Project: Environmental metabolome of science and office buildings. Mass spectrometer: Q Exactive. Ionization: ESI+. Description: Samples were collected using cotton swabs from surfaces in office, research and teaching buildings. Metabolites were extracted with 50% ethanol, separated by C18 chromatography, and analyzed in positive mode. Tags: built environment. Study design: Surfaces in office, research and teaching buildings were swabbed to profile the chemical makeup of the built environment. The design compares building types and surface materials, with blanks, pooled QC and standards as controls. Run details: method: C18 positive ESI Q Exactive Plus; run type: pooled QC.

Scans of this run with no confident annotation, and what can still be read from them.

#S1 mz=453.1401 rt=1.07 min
strong (above 25% of base peak): 123.0442 [C7H7O2+] / 139.0389 [C7H7O3+] / 413.2654
medium (5-25%): 72.9207 / 85.0287 [C4H5O2+] / 89.0603 [C4H9O2+] / 140.0682 / 147.0438 [C9H7O2+] / 165.0549 [C9H9O3+] / 188.2106 / 248.8809 / 291.0852 [C15H15O6+ loss of C6H10O5] / 327.0948 / 329.9105
Interpretation: [M+H]+ of C21H24O11; a weak lead is Catechin 7-O-glucopyranoside, OCC1OC(Oc2cc(O)c3c(c2)OC(c2ccc(O)c(O)c2)C(O)C3)C(O)C(O)C1O or something close to it. Confidence 0.52.
Possible structures for C21H24O11 [M+H]+ (probability): 0.12 Catechin 7-O-glucopyranoside, OCC1OC(Oc2cc(O)c3c(c2)OC(c2ccc(O)c(O)c2)C(O)C3)C(O)C(O)C1O; 0.05 Catechin-5-O-glucoside, OCC1OC(Oc2cc(O)cc3c2CC(O)C(c2ccc(O)c(O)c2)O3)C(O)C(O)C1O; 0.04 Catechin 3-O-glucose, OCC1OC(OC2Cc3c(O)cc(O)cc3OC2c2ccc(O)c(O)c2)C(O)C(O)C1O; 0.79 not listed

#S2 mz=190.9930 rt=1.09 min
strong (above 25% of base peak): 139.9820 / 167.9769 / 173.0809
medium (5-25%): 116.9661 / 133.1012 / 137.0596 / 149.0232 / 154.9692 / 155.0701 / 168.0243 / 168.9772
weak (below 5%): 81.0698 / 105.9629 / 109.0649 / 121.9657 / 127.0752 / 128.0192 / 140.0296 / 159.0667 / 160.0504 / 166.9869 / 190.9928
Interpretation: Likely inorganic or metal-containing ion. This scan alone may not settle the call. Confidence 0.78.

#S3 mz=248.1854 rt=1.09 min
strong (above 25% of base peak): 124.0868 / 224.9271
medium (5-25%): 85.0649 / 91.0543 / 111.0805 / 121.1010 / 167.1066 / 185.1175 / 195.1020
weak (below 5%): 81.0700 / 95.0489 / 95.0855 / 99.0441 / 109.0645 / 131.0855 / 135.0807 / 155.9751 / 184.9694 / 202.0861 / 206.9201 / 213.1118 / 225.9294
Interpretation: Tentative composition C12H26NO4+. Some main peaks are unassigned, so the spectrum may be mixed.

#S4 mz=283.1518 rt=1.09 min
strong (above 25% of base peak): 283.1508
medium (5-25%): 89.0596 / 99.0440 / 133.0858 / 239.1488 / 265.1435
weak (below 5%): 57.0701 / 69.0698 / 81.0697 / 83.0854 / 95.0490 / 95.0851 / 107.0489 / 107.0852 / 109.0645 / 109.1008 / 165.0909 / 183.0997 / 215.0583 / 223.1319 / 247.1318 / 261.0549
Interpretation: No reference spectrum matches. Formula: undetermined. Mass differences fit 2 H2O to 247.1318. By mass alone: 133.0858 C6H13O3+, 109.1008 C8H13+, 109.0645 C7H9O+, 107.0852 C8H11+, 107.0489 C7H7O+, 99.0440 C5H7O2+, 95.0851 C7H11+, 89.0596 C4H9O2+, 83.0854 C6H11+, 81.0697 C6H9+, 69.0698 C5H9+, 57.0701 C4H9+. Possible markers: 133.0858 (polyethylene glycol unit), 89.0596 (polyethylene glycol unit).

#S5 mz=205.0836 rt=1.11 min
strong (above 25% of base peak): 147.0415 [C7H8NaO2+ loss of C3H6O] / 205.0834 [C10H14NaO3+ (precursor)]
medium (5-25%): 60.0447 / 69.0334 [C4H5O+ loss of C6H9NaO2] / 116.0528 / 123.0804 [C8H11O+ loss of C2H3NaO2] / 139.9819 / 140.9819 / 141.0907 [C8H13O2+ loss of C2HNaO] / 141.9782 / 145.1012 / 149.0239 / 151.0751 [C9H11O2+ loss of CH3NaO] / 163.1116 / 169.0861 [C9H13O3+ loss of CHNa] / 181.9508 / 188.0706
weak (below 5%): 147.0802 [C10H11O+ loss of H3NaO2] / 159.0801 / 163.0750 [C10H11O2+ loss of H3NaO] / 163.9402 / 164.9200
Interpretation: Tentative composition C10H14NaO3+. This scan alone may not settle the call. Confidence 0.76.

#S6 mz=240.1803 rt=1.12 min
strong (above 25% of base peak): 89.0596 [C4H9O2+ loss of C6H17NO3] / 133.0859 / 195.1228 [C8H19O5+ loss of C2H7N]
medium (5-25%): 59.0495 [C3H7O+ loss of C7H19NO4] / 69.0699 [C5H9+ loss of C5H17NO5] / 73.0284 [C3H5O2+ loss of C7H21NO3] / 81.0698 [C6H9+ loss of C4H17NO5] / 90.0630 / 93.0700 [C7H9+ loss of C3H17NO5] / 95.0855 [C7H11+ loss of C3H15NO5] / 99.0442 [C5H7O2+ loss of C5H19NO3] / 105.0335 / 107.0857 [C8H11+ loss of C2H15NO5] / 109.1012 [C8H13+ loss of C2H13NO5] / 163.0752 / 177.1118 [C8H17O4+ loss of C2H9NO] / 181.0496 / 181.0857 / 199.9972 / 217.9595 / 218.0070 / 223.0956
Interpretation: C10H26NO5+; most likely C10H22O5 as [M+NH4]+. No structure assigned. This scan alone may not settle the call. Confidence 0.90.

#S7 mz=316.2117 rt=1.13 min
strong (above 25% of base peak): 216.1228 [C10H18NO4+ loss of C6H12O] / 316.2114 [C16H30NO5+ (precursor)]
medium (5-25%): 149.0596 [C9H9O2+ loss of C7H21NO3] / 150.0630 / 159.0650 [C7H11O4+ loss of C9H19NO] / 176.0916 [C7H14NO4+ loss of C9H16O] / 217.1263
weak (below 5%): 57.0701 / 84.0807 / 85.0647 [C5H9O+] / 87.0440 [C4H7O2+] / 99.0439 / 102.0914 [C5H12NO+] / 105.0333 / 115.0389 [C5H7O3+] / 123.1167 [C9H15+ loss of C7H15NO5] / 144.0653 / 184.1701 / 260.1497
Interpretation: [M+H]+ of C16H29NO5; best candidate, uncertain: COC(=O)CCC(=O)OCCN1C(C)(C)CC(O)CC1(C)C. Confidence 0.64.
Possible structures for C16H29NO5 [M+H]+ (probability): 0.64 COC(=O)CCC(=O)OCCN1C(C)(C)CC(O)CC1(C)C; 0.06 C=C(CC(=O)OC)OOCCN1C(C)(C)CC(O)CC1(C)C; 0.03 COC(=O)CCC(=O)OCCN1C(C)(C)CCC(O)C1(C)C; 0.27 not listed

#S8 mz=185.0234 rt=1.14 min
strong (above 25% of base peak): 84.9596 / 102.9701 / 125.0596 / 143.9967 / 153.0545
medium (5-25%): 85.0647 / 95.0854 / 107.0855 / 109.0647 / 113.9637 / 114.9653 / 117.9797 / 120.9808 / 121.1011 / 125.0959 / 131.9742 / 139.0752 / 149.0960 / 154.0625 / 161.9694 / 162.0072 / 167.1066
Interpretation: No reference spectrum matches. Formula: undetermined.
